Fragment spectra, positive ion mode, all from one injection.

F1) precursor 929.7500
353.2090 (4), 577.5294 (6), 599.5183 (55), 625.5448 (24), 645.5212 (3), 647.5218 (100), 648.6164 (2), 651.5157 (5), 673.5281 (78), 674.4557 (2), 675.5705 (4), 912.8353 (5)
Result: Ion formula probably C59H102NaO6+. Elutes at 4042 s.
Annotated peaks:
- 353.2090 = C23H29O3+
- 577.5294 = C39H70NaO+
- 599.5183 = C43H67O+

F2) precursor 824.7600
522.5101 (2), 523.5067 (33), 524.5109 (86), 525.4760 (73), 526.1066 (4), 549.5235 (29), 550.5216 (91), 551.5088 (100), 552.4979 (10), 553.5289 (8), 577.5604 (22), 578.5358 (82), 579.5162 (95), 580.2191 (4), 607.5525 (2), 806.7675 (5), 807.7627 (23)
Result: Ion formula probably C51H100NO6+. The selected precursor is its M+2 isotope peak. Elutes at 4052 s.

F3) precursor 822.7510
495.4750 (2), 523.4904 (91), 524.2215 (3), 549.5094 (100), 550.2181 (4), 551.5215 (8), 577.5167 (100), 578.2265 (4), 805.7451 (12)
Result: Ion formula probably C51H100NO6+. Elutes at 4045 s.
Annotated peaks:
- 577.5167 = C37H69O4+

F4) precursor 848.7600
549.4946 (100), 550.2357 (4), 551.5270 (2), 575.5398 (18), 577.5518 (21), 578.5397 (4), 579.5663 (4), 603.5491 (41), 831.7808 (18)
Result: Ion formula probably C53H100NO6+. The selected precursor is its M+2 isotope peak. Elutes at 4033 s.

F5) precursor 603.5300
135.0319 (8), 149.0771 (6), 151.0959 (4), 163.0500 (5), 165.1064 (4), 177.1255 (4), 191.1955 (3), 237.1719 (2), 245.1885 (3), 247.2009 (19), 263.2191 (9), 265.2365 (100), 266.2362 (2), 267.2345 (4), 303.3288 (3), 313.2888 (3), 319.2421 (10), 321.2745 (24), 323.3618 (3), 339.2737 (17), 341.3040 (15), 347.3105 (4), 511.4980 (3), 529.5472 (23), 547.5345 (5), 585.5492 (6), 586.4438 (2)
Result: Ion formula probably C39H71O4+. A better scan would help confirm this. Some main peaks are unassigned, so the spectrum may be mixed. Elutes at 4030 s.

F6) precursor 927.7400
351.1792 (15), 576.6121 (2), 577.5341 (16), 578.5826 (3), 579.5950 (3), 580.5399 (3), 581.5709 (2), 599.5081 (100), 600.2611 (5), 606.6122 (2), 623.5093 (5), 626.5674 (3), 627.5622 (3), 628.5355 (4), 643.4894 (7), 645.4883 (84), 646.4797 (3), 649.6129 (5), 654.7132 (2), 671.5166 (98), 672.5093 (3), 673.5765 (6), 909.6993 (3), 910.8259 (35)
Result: Ion formula probably C61H99O6+. Elutes at 4020 s.

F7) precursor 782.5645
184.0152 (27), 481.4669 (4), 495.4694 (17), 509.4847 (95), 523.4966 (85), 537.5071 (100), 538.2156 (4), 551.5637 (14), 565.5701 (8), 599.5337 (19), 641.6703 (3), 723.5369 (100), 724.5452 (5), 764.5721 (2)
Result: Ion formula probably C44H81NO8P+. Elutes at 4026 s.

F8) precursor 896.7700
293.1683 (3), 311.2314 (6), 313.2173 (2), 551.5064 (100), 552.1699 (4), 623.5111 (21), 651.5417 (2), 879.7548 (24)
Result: Ion formula probably C57H102NO6+. A better scan would help confirm this. Elutes at 4038 s.

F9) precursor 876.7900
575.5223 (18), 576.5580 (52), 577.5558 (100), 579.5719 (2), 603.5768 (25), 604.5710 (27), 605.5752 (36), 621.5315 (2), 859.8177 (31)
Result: Ion formula probably C55H104NO6+. The selected precursor is its M+2 isotope peak. Elutes at 4036 s.

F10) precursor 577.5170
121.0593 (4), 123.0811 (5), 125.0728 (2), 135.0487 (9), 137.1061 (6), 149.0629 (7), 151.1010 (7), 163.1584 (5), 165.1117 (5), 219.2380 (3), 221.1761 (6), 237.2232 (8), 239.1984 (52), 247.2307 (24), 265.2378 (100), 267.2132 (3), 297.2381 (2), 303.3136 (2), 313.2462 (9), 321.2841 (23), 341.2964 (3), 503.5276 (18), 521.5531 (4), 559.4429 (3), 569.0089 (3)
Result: Ion formula probably C37H69O4+. A better scan would help confirm this. Elutes at 4019 s.

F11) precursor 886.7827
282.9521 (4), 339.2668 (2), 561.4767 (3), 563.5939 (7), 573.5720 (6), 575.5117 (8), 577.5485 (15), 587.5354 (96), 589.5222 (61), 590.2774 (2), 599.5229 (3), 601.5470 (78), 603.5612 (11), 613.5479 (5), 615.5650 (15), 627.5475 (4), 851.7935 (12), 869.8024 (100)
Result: Ion formula probably C56H104NO6+. Elutes at 4022 s.

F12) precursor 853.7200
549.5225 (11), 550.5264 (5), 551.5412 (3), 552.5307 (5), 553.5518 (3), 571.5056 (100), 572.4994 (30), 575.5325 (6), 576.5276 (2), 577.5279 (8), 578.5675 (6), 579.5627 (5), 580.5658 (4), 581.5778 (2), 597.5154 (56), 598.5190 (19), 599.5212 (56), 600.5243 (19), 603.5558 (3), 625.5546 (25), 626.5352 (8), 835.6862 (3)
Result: Ion formula probably C53H98NaO6+. Elutes at 4057 s.
Annotated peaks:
- 549.5225 = C36H69O3+
- 577.5279 = C39H70NaO+
- 599.5212 = C36H71O6+
- 625.5546 = C42H73O3+

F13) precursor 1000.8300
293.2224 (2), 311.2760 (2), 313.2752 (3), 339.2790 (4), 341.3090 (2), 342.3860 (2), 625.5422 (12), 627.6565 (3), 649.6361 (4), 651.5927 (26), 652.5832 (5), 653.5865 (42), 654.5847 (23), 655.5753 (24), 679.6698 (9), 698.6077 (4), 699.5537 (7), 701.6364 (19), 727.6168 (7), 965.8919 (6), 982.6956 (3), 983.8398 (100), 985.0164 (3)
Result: Ion formula probably C65H110NO6+. Elutes at 4014 s.

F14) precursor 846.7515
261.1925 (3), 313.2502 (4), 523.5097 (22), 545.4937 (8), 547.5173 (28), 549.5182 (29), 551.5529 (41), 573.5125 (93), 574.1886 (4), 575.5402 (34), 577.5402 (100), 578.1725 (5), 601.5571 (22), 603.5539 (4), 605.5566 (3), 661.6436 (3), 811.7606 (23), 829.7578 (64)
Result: Ion formula probably C53H100NO6+. Elutes at 4018 s.

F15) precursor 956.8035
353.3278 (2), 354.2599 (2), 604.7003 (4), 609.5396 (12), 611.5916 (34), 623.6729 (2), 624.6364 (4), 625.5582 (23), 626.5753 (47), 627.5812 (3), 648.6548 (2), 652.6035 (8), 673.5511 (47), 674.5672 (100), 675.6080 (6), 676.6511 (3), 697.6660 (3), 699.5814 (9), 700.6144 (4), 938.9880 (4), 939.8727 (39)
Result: Ion formula probably C63H106NO5+. A better scan would help confirm this. Elutes at 4046 s.
Annotated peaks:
- 609.5396 = C45H69+
- 625.5582 = C45H71N+•
- 626.5753 = C46H74+•
- 673.5511 = C46H73O3+
- 674.5672 = C42H76NO5+

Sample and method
Organism or sample type: Homo sapiens
Acquired on: LTQ Orbitrap Velos
Preparation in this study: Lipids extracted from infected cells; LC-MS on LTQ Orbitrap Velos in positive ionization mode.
Dose: MOI 5
Treatment: mock infection
Material: cells
Time: 12 h post-infection
Method: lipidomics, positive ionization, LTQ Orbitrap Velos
Strain: 2B4
Study: Lipidomics charactarization of SARS infected 2B4 cells positive ionization
